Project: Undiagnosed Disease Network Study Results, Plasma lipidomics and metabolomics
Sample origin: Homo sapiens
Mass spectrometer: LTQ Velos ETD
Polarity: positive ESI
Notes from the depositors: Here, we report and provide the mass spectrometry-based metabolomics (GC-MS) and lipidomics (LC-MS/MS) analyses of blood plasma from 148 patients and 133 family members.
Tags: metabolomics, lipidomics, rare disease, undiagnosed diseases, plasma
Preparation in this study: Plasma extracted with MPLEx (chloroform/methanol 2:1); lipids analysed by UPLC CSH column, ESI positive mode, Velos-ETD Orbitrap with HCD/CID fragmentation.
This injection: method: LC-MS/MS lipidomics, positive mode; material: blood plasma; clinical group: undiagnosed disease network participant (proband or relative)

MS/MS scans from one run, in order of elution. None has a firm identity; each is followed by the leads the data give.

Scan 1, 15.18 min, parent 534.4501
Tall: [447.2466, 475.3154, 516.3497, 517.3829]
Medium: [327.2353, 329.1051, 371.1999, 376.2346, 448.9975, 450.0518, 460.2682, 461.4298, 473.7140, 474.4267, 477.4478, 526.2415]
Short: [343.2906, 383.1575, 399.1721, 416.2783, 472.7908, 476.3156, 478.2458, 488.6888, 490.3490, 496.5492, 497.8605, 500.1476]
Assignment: Best ion formula, uncertain: C33H60NO4+. Some main peaks are unassigned, so the spectrum may be mixed.

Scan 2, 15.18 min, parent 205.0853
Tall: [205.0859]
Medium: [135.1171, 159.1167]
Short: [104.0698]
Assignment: Best ion formula, uncertain: C12H13O3+. This scan alone may not settle the call.

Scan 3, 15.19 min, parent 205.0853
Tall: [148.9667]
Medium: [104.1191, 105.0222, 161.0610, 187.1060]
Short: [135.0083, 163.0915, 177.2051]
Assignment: Best ion formula, uncertain: C12H13O3+. This scan alone may not settle the call. Some main peaks are unassigned, so the spectrum may be mixed.

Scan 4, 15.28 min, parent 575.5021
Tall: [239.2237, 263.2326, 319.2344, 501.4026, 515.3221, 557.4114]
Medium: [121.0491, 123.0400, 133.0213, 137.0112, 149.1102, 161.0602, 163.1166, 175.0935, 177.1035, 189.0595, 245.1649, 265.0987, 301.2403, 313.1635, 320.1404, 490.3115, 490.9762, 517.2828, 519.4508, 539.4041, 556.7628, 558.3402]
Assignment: Composition C37H67O4+; not identified further. This scan alone may not settle the call. Some main peaks are unassigned, so the spectrum may be mixed.

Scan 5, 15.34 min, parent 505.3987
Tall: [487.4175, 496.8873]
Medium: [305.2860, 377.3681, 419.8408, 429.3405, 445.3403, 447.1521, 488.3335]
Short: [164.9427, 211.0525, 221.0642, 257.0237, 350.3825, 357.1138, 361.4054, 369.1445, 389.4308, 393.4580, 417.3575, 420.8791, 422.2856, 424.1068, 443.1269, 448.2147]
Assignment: Best ion formula, uncertain: C30H53N2O4+. This scan alone may not settle the call. Some main peaks are unassigned, so the spectrum may be mixed.

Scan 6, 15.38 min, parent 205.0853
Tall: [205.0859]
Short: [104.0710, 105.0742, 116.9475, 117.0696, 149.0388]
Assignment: Best ion formula, uncertain: C12H13O3+.

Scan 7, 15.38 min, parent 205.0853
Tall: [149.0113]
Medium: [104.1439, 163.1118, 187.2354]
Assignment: Best ion formula, uncertain: C12H13O3+. Some main peaks are unassigned, so the spectrum may be mixed.

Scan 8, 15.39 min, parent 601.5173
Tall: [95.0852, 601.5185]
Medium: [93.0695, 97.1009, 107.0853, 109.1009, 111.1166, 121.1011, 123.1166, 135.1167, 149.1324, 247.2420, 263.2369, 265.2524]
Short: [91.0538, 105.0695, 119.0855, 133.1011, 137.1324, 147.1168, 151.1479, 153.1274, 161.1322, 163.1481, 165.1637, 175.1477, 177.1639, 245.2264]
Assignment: C39H69O4+; most likely C39H70O5 as [M+H-H2O]+. No structure assigned.
Peaks:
- 91.0538 C7H7+
- 93.0695 C7H9+
- 95.0852 C7H11+
- 97.1009 C7H13+
- 105.0695 C8H9+
- 107.0853 C8H11+
- 109.1009 C8H13+
- 111.1166 C8H15+
- 119.0855 C9H11+
- 121.1011 C9H13+
- 123.1166 C9H15+
- 133.1011 C10H13+
- 135.1167 C10H15+
- 137.1324 C10H17+
- 147.1168 C11H15+
- 149.1324 C11H17+
- 151.1479 C11H19+
- 153.1274 C10H17O+
- 161.1322 C12H17+
- 163.1481 C12H19+
- 165.1637 C12H21+
- 175.1477 C13H19+
- 177.1639 C13H21+
- 245.2264 C18H29+
- 247.2420 C18H31+
- 263.2369 C18H31O+
- 265.2524 C18H33O+
- 601.5185 C39H69O4+ precursor

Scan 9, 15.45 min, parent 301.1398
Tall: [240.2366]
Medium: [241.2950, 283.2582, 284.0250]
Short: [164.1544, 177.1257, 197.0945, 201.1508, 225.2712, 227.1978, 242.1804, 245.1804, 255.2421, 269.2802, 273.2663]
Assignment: Best ion formula, uncertain: C16H22NaO4+. Another ion of the same compound would help confirm this.

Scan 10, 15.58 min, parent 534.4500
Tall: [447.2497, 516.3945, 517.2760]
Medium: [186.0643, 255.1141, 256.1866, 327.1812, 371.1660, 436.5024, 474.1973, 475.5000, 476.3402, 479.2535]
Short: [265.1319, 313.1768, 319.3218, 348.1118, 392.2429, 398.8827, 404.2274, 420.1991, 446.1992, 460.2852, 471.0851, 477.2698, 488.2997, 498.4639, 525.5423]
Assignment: Best ion formula, uncertain: C33H60NO4+. This scan alone may not settle the call. Some main peaks are unassigned, so the spectrum may be mixed.

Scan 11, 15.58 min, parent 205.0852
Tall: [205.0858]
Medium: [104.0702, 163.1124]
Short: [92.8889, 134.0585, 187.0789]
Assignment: Best ion formula, uncertain: C12H13O3+. This scan alone may not settle the call.

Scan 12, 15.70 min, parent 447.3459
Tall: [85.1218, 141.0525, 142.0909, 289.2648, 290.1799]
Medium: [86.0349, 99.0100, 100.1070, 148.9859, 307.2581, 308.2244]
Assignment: Best ion formula, uncertain: C28H47O4+. This scan alone may not settle the call. Some main peaks are unassigned, so the spectrum may be mixed.

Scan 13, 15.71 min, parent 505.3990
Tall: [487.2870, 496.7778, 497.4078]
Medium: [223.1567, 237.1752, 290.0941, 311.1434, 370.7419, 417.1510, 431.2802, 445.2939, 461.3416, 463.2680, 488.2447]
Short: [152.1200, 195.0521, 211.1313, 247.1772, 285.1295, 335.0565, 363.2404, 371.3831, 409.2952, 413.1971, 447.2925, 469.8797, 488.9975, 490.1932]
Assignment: Best ion formula, uncertain: C30H53N2O4+. This scan alone may not settle the call. Some main peaks are unassigned, so the spectrum may be mixed.

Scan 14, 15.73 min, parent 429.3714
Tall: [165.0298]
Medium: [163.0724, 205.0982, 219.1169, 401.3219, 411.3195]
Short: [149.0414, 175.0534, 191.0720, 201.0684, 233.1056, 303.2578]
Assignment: Composition C29H49O2+; not identified further. This scan alone may not settle the call. Some main peaks are unassigned, so the spectrum may be mixed.

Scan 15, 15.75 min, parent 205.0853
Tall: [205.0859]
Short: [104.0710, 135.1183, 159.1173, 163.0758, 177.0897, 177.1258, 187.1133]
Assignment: Best ion formula, uncertain: C12H13O3+. This scan alone may not settle the call.

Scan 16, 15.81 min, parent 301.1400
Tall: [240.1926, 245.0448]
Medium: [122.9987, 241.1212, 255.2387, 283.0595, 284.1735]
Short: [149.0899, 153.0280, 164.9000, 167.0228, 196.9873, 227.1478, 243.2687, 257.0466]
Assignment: Best ion formula, uncertain: C16H22NaO4+. This scan alone may not settle the call.

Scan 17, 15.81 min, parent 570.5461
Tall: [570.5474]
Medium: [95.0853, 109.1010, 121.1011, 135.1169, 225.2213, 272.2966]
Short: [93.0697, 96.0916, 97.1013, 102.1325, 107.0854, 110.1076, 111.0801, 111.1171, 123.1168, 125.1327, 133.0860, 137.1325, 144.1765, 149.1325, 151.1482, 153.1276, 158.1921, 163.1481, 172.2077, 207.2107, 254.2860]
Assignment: Low-mass fragments fit 163.1481 C12H19+, 153.1276 C10H17O+, 151.1482 C11H19+, 149.1325 C11H17+, 137.1325 C10H17+, 135.1169 C10H15+, 125.1327 C9H17+, 123.1168 C9H15+, 121.1011 C9H13+, 111.1171 C8H15+, 109.1010 C8H13+, 107.0854 C8H11+, 97.1013 C7H13+, 95.0853 C7H11+, 93.0697 C7H9+.

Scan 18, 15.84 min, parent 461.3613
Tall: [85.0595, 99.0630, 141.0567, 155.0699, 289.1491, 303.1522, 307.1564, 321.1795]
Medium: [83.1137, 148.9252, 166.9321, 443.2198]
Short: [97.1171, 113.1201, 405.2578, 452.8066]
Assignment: Composition C29H49O4+; not identified further. This scan alone may not settle the call. Some main peaks are unassigned, so the spectrum may be mixed.

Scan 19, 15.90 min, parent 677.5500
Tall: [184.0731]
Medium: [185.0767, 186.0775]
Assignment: Reads as inorganic or metal-containing ion. This scan alone may not settle the call.
